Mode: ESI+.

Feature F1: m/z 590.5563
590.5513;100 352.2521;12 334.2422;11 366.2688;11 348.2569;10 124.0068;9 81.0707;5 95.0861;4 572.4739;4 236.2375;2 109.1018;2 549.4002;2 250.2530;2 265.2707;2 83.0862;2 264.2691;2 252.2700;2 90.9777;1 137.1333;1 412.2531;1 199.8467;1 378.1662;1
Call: Fragments with one fitting formula: 137.1333 C10H17+, 109.1018 C8H13+, 95.0861 C7H11+, 83.0862 C6H11+, 81.0707 C6H9+. Observed at 12.8 min.

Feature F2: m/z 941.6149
941.6166;100(C49H90NaO15+ precursor) 685.3779;19(C33H58NaO13+) 659.3622;14(C31H56NaO13+) 779.5622;7 85.0290;6(C4H5O2+) 97.0293;6(C5H5O2+) 523.3290;6(C29H47O8+) 405.1395;6 127.0397;5(C6H7O3+) 497.3120;5 226.9530;4 90.9775;4 155.0692;3(C6H12NaO3+) 749.5760;3 709.1473;3 402.8009;3 441.3088;3(C21H45O9+) 531.7200;2 186.0526;2(C8H10O5+•) 95.0868;2(C7H11+)
Call: Best ion formula, uncertain: C49H90NaO15+. (p = 0.59). Observed at 12.4 min.

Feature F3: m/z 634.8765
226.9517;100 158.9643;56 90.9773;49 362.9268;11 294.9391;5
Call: Likely inorganic or metal-containing ion. (p = 0.80). Observed at 12.3 min.

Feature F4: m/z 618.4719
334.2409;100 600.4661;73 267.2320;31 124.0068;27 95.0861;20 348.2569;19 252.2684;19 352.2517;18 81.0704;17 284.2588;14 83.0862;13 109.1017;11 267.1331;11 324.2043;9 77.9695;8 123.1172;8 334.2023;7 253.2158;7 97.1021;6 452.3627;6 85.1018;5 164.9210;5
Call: Fragments with one fitting formula: 123.1172 C9H15+, 109.1017 C8H13+, 97.1021 C7H13+, 95.0861 C7H11+, 85.1018 C6H13+, 83.0862 C6H11+, 81.0704 C6H9+. Observed at 12.3 min.

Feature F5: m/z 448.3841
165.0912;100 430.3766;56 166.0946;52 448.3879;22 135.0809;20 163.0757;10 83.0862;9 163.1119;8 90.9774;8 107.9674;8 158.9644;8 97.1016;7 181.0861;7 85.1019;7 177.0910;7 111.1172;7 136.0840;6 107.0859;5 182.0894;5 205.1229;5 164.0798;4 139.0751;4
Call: Fragments with one fitting formula: 135.0809 C9H11O+, 111.1172 C8H15+, 97.1016 C7H13+, 85.1019 C6H13+, 83.0862 C6H11+. Observed at 12.2 min.

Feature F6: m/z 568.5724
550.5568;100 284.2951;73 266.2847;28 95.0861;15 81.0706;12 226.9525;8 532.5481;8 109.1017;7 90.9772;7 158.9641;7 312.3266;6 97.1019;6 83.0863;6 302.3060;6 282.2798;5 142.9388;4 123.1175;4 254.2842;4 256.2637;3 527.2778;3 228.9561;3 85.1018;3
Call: Fragments with one fitting formula: 109.1017 C8H13+, 97.1019 C7H13+, 95.0861 C7H11+, 83.0863 C6H11+, 81.0706 C6H9+. Observed at 12.7 min.

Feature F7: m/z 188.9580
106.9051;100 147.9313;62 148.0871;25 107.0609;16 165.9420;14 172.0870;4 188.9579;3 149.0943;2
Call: No annotation. Observed at 12.7 min.

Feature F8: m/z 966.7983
633.5093;100(C39H69O6+) 81.0706;68(C6H9+) 599.5048;62 95.0862;61(C7H11+) 615.4963;60 337.2738;49(C21H37O3+) 109.1016;44(C8H13+) 121.1013;32(C9H13+) 107.0863;29(C8H11+) 135.1170;26(C10H15+) 353.2683;26(C21H37O4+) 279.2320;25(C18H31O2+) 601.5175;22 277.2168;19(C18H29O2+) 147.1172;18(C11H15+) 895.7302;18 93.0706;18(C7H9+) 263.2374;17(C18H31O+) 79.0550;17(C6H7+) 245.2262;16(C18H29+) 123.1174;15(C9H15+) 83.0862;14(C6H11+)
Call: Best ion formula, uncertain: C57H108NO10+. Observed at 13.0 min.

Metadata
Sample origin: Mus musculus
Mass spectrometer: Q Exactive
Time: day 96
Method: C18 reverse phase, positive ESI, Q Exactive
Extract: methanol-water (4:1)
Treatment: normal chow diet (control)
Health: healthy
Material: feces
Study: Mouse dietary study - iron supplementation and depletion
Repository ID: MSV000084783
